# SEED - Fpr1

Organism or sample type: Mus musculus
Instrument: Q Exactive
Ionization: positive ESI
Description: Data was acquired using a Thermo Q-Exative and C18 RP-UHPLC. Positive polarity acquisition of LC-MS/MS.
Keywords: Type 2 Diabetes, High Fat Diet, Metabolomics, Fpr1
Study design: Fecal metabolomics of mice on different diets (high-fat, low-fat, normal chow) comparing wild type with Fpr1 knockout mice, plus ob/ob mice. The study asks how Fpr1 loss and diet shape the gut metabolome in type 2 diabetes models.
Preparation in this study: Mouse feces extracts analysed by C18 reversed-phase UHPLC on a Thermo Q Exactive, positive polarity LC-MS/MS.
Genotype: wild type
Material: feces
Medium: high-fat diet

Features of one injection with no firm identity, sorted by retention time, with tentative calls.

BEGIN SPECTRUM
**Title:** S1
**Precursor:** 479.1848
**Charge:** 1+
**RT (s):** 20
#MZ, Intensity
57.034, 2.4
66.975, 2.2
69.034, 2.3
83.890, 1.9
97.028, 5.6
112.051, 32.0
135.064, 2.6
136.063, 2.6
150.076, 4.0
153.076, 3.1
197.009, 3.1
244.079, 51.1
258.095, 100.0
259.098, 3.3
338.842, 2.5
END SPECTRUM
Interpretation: Ion formula probably C19H31N2O12+. A better scan would help confirm this. (p = 0.56).
Peaks:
- m/z 150.076 C5H12NO4+
- m/z 97.028 C5H5O2+
Chance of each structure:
- (NAG)(NAM)-None, CC(=O)NC1C(OC2C(CO)OC(O)C(NC(C)=O)C2OC(C)C(=O)O)OC(CO)C(O)C1O as [M+H-H2O]+ 26%
- (NAG)(anNAM)-None, CC(=O)NC1C(OC2C3COC(O3)C(NC(C)=O)C2OC(C)C(=O)O)OC(CO)C(O)C1O as [M+H]+ 4%
- beta-MurNAc-(1->4)-GlcpNAc, CC(=O)NC1C(O)OC(CO)C(OC2OC(CO)C(O)C(OC(C)C(=O)O)C2NC(C)=O)C1O as [M+H-H2O]+ 4%
- other 66%

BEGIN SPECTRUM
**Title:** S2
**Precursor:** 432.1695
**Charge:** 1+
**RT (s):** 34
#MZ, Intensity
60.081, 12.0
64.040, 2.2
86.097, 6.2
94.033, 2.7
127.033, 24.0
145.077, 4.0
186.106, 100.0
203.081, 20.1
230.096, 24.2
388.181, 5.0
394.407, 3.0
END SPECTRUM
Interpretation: Low-mass fragments fit 86.097 C5H12N+, 60.081 C3H10N+.

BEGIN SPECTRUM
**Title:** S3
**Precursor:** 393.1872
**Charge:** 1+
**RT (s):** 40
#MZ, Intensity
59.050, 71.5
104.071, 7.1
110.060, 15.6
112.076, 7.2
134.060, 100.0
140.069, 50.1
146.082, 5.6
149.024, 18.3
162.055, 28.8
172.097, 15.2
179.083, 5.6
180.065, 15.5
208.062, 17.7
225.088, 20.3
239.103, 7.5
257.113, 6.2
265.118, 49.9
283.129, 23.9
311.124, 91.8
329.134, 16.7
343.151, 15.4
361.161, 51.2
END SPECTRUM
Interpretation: Neutral losses: CH4O to 361.161. Low-mass fragments fit 172.097 C8H14NO3+, 146.082 C6H12NO3+, 112.076 C6H10NO+, 110.060 C6H8NO+, 104.071 C4H10NO2+, 59.050 C3H7O+.

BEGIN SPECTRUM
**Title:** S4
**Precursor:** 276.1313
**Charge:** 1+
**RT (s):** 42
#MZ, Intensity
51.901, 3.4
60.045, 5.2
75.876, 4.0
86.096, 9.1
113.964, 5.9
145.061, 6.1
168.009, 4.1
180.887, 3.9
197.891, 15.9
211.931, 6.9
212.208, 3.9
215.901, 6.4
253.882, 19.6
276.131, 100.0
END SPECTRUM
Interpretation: Ion formula C12H19N3NaO3+; adduct and structure open. This ion alone may not settle the call.

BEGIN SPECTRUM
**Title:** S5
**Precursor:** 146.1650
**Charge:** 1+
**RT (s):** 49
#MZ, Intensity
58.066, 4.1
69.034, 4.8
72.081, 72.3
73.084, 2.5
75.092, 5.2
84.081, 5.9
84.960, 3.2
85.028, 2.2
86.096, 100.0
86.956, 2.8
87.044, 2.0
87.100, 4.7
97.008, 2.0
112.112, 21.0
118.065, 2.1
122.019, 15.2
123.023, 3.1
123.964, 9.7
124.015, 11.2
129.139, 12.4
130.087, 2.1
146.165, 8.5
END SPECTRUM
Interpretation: [M+H]+ of C7H19N3, probably spermidine, NCCCCNCCCN. Class: Organonitrogen compounds. (p = 0.87).
Peaks:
- m/z 146.165 C7H20N3+ precursor
- m/z 129.139 C7H17N2+ (loss of NH3)
- m/z 86.096 C5H12N+ (loss of C2H8N2)
- m/z 75.092 C3H11N2+ (loss of C4H9N)
- m/z 72.081 C4H10N+ (loss of C3H10N2)
- m/z 58.066 C3H8N+ (loss of C4H12N2)
Chance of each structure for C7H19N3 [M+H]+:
- spermidine, NCCCCNCCCN 87%
- other 13%

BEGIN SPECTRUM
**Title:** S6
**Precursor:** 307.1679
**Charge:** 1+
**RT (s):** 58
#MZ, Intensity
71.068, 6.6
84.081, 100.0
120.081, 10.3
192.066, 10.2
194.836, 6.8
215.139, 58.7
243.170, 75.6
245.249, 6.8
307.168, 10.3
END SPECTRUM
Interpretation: Ranked ion formulas (unconfirmed): C13H27N2O4S+ (score 0.57, explains 73%). The first would be C13H26N2O4S as [M+H]+. Under C13H27N2O4S+: assigned ions: 243.170 C12H23N2O3+, 215.139 C10H19N2O3+, 120.081 C8H10N+, 84.081 C5H10N+.

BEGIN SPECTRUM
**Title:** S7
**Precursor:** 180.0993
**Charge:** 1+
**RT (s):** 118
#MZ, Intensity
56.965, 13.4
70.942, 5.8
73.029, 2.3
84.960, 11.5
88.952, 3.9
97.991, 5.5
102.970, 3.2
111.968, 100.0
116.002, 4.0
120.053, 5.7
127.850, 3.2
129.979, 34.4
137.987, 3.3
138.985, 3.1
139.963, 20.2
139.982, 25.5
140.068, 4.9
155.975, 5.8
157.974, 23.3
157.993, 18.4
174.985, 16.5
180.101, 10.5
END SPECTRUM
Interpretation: Ion formula C8H15NNaO2+; adduct and structure open. This ion alone may not settle the call. Much of the strong signal is not assigned to this ion.

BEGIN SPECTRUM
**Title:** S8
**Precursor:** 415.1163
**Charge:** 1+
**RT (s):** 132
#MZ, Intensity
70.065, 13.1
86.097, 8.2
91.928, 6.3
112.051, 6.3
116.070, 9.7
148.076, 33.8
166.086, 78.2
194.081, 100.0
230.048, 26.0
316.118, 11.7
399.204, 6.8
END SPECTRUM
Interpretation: Ranked ion formulas (unconfirmed): C17H23N2O8S+ (score 0.50, explains 85%); C19H20N4O5P+ (score 0.08, explains 90%). Under C17H23N2O8S+: fragment formulas: 316.118 C17H18NO5+, 230.048 C9H12NO4S+, 194.081 C10H12NO3+, 166.086 C9H12NO2+, 148.076 C9H10NO+, 116.070 C5H10NO2+, 86.097 C5H12N+, 70.065 C4H8N+.

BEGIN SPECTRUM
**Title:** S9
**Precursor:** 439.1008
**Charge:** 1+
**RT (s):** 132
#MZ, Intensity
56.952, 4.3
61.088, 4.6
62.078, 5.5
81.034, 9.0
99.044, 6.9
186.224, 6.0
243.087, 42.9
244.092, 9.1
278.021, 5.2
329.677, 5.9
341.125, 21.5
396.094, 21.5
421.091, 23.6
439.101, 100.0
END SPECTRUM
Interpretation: Likely formula C17H19N4O8P ([M+H]+, ion C17H20N4O8P+). Class: Pteridines and derivatives. (p = 0.80).
Peaks:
- m/z 439.101 C17H20N4O8P+ precursor
- m/z 421.091 C17H18N4O7P+ (loss of H2O)
- m/z 396.094 C16H19N3O7P+ (loss of HNCO)
- m/z 341.125 C17H17N4O4+ (loss of H3PO4)
- m/z 99.044 C5H7O2+
- m/z 81.034 C5H5O+
Chance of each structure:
- Cc1cc2nc3c(O)nc(=O)nc-3n(CC(O)C(O)C3COP(=O)(O)O3)c2cc1C as [M+H]+ 29%
- flavin mononucleotide, Cc1cc2nc3c(O)nc(=O)nc-3n(CC(O)C(O)C(O)COP(=O)(O)O)c2cc1C as [M+H-H2O]+ 28%
- other 43%

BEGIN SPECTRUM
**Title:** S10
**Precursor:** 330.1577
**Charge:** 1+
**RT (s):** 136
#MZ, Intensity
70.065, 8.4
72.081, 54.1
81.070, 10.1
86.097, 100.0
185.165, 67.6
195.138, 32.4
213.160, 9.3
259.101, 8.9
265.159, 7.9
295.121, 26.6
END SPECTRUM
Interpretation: Neutral losses: H2O + NH3 to 295.121. Low-mass fragments fit 86.097 C5H12N+, 81.070 C6H9+, 72.081 C4H10N+, 70.065 C4H8N+. Often a marker: 86.097 (leucine or isoleucine immonium); isomers are possible. Ranked ion formulas (unconfirmed): C14H25N3O4P+ (score 0.10, explains 89%).

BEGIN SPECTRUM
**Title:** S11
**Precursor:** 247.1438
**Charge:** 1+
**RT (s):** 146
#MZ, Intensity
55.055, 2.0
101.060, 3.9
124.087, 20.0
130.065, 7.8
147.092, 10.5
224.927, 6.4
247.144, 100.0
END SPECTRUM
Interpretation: Ion formula C14H19N2O2+; adduct and structure open. A better scan would help confirm this.

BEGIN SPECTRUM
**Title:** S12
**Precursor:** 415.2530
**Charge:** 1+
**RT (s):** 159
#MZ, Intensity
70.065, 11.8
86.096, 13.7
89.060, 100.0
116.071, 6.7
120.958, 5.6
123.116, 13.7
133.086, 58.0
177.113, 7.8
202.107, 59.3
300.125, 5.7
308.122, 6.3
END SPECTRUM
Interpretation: Low-mass fragments fit 123.116 C9H15+, 116.071 C5H10NO2+, 89.060 C4H9O2+, 86.096 C5H12N+, 70.065 C4H8N+. Often a marker: 89.060 (polyethylene glycol unit); isomers are possible.

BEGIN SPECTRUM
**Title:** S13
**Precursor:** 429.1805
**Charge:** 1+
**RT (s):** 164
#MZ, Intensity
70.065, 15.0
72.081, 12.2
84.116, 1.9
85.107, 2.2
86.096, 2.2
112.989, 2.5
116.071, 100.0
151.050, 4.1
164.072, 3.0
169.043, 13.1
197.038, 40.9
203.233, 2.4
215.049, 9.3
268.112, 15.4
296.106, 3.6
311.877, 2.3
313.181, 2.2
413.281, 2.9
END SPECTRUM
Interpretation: Ion formula probably C18H29N4O6S+. (p = 0.66).
Peaks:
- m/z 268.112 C12H18N3O2S+
- m/z 169.043 C7H9N2OS+
- m/z 151.050 C7H7N2O2+
- m/z 116.071 C5H10NO2+
- m/z 72.081 C4H10N+
- m/z 70.065 C4H8N+

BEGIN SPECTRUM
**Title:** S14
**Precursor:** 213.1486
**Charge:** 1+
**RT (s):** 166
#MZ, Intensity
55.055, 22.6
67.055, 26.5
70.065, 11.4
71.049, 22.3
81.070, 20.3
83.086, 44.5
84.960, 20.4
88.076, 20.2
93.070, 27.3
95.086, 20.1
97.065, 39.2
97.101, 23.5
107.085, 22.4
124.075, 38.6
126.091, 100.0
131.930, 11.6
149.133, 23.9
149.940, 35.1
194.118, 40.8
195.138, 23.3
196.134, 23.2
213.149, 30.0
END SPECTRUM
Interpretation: Neutral losses: H2O to 195.138, CH2O2 + H2O to 149.133. Low-mass fragments fit 149.133 C11H17+, 107.085 C8H11+, 97.101 C7H13+, 97.065 C6H9O+, 95.086 C7H11+, 93.070 C7H9+, 83.086 C6H11+, 81.070 C6H9+, 71.049 C4H7O+, 67.055 C5H7+, 55.055 C4H7+.

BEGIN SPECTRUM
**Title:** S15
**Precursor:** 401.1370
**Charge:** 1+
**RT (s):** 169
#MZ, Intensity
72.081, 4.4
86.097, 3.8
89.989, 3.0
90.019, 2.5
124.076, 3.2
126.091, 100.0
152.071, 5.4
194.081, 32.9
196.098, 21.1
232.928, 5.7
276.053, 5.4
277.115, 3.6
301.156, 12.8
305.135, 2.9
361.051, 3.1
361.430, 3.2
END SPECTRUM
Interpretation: Ranked ion formulas (unconfirmed): C17H25N2O7S+ (score 0.59, explains 84%); C20H22ClN4O3+ (score 0.14, explains 76%). The first would be C17H24N2O7S as [M+H]+. Under C17H25N2O7S+: peaks explained: 301.156 C17H21N2O3+, 276.053 C10H14NO6S+, 196.098 C10H14NO3+, 194.081 C10H12NO3+, 152.071 C8H10NO2+, 126.091 C7H12NO+, 72.081 C4H10N+.
